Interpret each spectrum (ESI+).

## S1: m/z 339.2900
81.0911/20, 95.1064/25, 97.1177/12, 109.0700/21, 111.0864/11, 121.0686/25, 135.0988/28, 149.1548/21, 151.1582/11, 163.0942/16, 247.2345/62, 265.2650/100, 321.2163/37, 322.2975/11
Tentative composition C21H39O3+. This scan alone may not settle the call. Some main peaks are unassigned, so the spectrum may be mixed. Eluted at 1357 s.

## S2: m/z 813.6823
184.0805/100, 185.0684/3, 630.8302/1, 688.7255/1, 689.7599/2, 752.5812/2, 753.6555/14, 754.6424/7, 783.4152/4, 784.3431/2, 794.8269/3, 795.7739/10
Tentative composition C47H94N2O6P+. Eluted at 1361 s.

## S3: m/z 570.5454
95.0852/23 C7H11+, 97.1012/6 C7H13+, 107.0853/3 C8H11+, 109.1010/15 C8H13+, 111.1171/4 C8H15+, 121.1011/12 C9H13+, 123.1167/8 C9H15+, 135.1167/12 C10H15+, 137.1325/4 C10H17+, 149.1324/6 C11H17+, 225.2212/15 C15H29O+, 254.2858/8, 272.2962/16, 570.5466/100 precursor
Tentative composition C35H72NO4+. This scan alone may not settle the call. Eluted at 1363 s.

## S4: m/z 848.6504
184.0595/100 C8H10NO4+, 198.0760/3, 279.1516/8, 526.3661/4, 538.4714/2, 664.7268/2, 665.7391/3, 787.8177/3, 788.6964/56, 789.6844/38, 795.8873/1, 818.4719/2, 821.9031/1, 831.8644/1
Probably PC O-42:6, C50H90NO7P, as [M+H]+. This scan alone may not settle the call. Eluted at 1364 s.

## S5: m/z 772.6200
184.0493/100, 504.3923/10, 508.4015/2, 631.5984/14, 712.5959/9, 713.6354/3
Tentative composition C44H87NO7P+. Likely class: Glycerophospholipids. Eluted at 1365 s.

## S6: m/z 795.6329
146.9818/15 C2H5NaO4P+, 184.0733/1, 572.5761/3, 590.5879/2, 612.5684/100, 613.5728/17, 736.5615/44 C41H80NNaO6P+ (C3H9N lost), 737.5648/8, 795.6356/3 precursor
Likely formula C44H89N2O6P ([M+Na]+, ion C44H89N2NaO6P+). Likely class: Sphingolipids. Eluted at 1365 s.

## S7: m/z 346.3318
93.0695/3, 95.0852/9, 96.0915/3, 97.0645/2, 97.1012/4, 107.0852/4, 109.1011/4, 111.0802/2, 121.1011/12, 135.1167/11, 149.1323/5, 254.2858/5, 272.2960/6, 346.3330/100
By mass alone: 135.1167 C10H15+, 121.1011 C9H13+, 111.0802 C7H11O+, 109.1011 C8H13+, 107.0852 C8H11+, 97.1012 C7H13+, 97.0645 C6H9O+, 95.0852 C7H11+, 93.0695 C7H9+. Tentative formulas, best first: C20H44NO3+, score 0.23. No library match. Eluted at 1366 s.

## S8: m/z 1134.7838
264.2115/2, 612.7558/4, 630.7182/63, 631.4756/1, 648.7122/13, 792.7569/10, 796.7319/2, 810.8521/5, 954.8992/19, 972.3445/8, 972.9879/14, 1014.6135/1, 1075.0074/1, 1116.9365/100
Tentative composition C60H112NO18+. This scan alone may not settle the call. Eluted at 1366 s.

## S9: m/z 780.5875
389.4309/37, 392.3300/100 C28H42N+, 393.0900/2, 512.3760/2, 639.6472/4, 762.7171/15
Tentative composition C45H83NO7P+. Eluted at 1368 s.

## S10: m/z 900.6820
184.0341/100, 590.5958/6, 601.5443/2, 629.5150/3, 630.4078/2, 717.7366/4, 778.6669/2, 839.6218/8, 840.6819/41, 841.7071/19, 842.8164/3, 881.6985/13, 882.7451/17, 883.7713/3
Tentative composition C54H95NO7P+. This scan alone may not settle the call. Eluted at 1370 s.

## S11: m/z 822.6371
124.9998/3, 146.9818/9, 184.0732/100 C5H15NO4P+, 526.3290/1, 599.5959/2, 617.6056/2, 638.5846/14 C43H76NO2+ (C5H13O5P lost), 639.5880/73 C47H75+ (CH14NO7P lost), 640.5924/3, 762.5785/4, 763.5802/29, 764.5821/1
Tentatively the lipid PC O-40:5 (C48H88NO7P, [M+H]+). Eluted at 1371 s.

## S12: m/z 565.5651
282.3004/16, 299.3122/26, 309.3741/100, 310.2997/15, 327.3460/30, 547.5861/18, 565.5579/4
Tentative composition C36H73N2O2+. This scan alone may not settle the call. Some main peaks are unassigned, so the spectrum may be mixed. Eluted at 1373 s.

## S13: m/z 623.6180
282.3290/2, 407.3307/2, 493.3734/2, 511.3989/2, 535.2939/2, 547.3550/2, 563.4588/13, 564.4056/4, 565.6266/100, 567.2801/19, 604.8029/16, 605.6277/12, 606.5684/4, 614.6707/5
Reads as inorganic or metal-containing ion. This scan alone may not settle the call. Eluted at 1375 s.

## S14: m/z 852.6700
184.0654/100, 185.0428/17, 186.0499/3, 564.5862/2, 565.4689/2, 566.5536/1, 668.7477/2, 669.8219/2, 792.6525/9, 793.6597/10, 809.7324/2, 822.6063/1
Tentatively the lipid PC 42:3 (C50H94NO8P, [M+H-H2O]+). What was isolated is the M+2 isotope of that ion. Eluted at 1377 s.

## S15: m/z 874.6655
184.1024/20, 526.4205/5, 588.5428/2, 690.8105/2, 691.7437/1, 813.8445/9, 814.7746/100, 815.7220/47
Tentative composition C52H93NO7P+. This scan alone may not settle the call. Some main peaks are unassigned, so the spectrum may be mixed. Eluted at 1378 s.

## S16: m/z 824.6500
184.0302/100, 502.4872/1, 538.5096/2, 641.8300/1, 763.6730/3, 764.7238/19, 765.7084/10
Likely formula C48H90NO7P ([M+H]+, ion C48H91NO7P+). This scan alone may not settle the call. Eluted at 1378 s.

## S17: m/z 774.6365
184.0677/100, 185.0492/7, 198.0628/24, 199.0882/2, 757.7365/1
Tentative composition C44H89NO7P+. Some main peaks are unassigned, so the spectrum may be mixed. Eluted at 1380 s.

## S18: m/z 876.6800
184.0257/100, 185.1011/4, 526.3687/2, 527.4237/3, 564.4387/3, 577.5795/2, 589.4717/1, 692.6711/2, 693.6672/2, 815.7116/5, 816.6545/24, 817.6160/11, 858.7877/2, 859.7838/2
Tentative composition C52H95NO7P+. This scan alone may not settle the call. Eluted at 1381 s.

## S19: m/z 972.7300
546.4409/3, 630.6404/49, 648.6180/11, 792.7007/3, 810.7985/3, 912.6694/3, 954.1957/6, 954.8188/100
Tentative composition C54H102NO13+. This scan alone may not settle the call. Some main peaks are unassigned, so the spectrum may be mixed. Eluted at 1382 s.

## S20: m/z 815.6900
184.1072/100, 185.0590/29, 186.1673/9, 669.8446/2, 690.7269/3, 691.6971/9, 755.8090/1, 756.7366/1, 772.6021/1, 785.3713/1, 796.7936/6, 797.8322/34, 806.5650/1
Tentative composition C47H94N2O6P+. What was isolated is the M+2 isotope of that ion. Eluted at 1383 s.

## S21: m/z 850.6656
184.1096/100 C6H19NO3P+, 564.5899/3, 667.8454/1, 789.8837/2, 790.7402/21, 791.7488/11, 821.8242/1
Tentative composition C50H93NO7P+. Likely class: Glycerophospholipids. Eluted at 1385 s.

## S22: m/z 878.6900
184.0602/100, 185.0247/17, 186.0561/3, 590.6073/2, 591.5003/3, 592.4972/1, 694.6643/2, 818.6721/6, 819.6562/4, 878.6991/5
Tentative composition C52H95NO7P+. What was isolated is the M+2 isotope of that ion. Eluted at 1386 s.

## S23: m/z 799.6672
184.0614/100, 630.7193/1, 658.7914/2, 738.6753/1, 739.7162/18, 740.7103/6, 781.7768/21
Probably SM 41:2;O2, C46H91N2O6P, as [M+H]+. This scan alone may not settle the call. Eluted at 1387 s.

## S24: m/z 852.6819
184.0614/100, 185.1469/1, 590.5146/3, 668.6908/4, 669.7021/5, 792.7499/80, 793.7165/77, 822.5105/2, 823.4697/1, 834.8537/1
Tentative composition C50H95NO7P+. This scan alone may not settle the call. Eluted at 1398 s.

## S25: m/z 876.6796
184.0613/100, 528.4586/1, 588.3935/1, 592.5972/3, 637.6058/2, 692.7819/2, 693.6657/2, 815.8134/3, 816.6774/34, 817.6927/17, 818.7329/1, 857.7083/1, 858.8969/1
Tentative composition C52H95NO7P+. This scan alone may not settle the call. Eluted at 1401 s.

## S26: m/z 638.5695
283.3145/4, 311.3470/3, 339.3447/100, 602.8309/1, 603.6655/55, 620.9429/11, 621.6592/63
Reads as inorganic or metal-containing ion. Eluted at 1405 s.

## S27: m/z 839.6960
184.0511/100, 630.7462/1, 654.7299/1, 655.7072/3, 715.8154/2, 778.1297/2, 778.7338/12, 779.7399/71, 780.6977/27 C48H95NO4P+ (CHNO2 lost), 792.5697/1, 809.6110/3, 810.3970/6, 821.8047/29
Likely formula C49H95N2O6P ([M+H]+, ion C49H96N2O6P+). Likely class: Sphingolipids. This scan alone may not settle the call. Eluted at 1405 s.

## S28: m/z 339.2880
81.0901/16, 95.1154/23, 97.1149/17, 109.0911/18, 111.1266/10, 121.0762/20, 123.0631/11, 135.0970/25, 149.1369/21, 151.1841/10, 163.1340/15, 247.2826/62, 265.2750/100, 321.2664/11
Tentative composition C21H39O3+. This scan alone may not settle the call. Eluted at 1407 s.

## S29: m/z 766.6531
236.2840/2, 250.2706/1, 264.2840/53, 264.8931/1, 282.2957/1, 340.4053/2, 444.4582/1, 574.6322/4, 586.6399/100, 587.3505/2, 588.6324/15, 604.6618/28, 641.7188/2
Likely formula C46H89NO8 ([M+H-H2O]+, ion C46H88NO7+). This scan alone may not settle the call. Eluted at 1414 s.

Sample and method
Source: Homo sapiens
Instrument: LTQ Velos ETD
Run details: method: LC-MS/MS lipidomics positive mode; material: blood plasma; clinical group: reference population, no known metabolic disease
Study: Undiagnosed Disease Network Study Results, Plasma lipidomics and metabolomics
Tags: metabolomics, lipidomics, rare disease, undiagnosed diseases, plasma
